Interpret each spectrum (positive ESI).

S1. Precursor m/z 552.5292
238.253(4)(C16H32N+)  250.249(13)  251.243(5)  252.269(16)(C17H34N+)  264.267(100)(C18H34N+)  265.269(18)  270.279(6)(C17H36NO+)  278.278(15)  282.278(22)(C18H36NO+)  494.284(6)
Assignment: A weak lead: Cer 35:1;O2, C35H69NO3, [M+H]+. A better scan would help confirm this. Elutes at 581 s.

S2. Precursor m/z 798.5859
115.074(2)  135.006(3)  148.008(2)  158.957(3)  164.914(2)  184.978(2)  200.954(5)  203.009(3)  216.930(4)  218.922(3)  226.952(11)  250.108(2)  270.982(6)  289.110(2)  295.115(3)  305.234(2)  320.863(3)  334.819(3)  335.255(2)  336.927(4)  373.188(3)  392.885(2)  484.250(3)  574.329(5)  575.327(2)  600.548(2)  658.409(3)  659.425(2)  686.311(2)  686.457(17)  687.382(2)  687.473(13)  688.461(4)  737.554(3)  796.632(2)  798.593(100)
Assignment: Best ion formula, uncertain: C48H80NO8+. Another ion of the same compound would help confirm this. Elutes at 585 s.

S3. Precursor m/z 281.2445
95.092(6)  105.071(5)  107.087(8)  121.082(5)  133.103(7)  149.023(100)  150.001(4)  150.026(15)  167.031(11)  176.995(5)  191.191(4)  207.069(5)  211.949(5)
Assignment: Best ion formula, uncertain: C18H33O2+. The call may need more than this one scan. Much of the strong signal is not assigned to this ion. Elutes at 815 s.

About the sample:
Source given for the study: animalia
Mass spectrometer: maXis
Preparation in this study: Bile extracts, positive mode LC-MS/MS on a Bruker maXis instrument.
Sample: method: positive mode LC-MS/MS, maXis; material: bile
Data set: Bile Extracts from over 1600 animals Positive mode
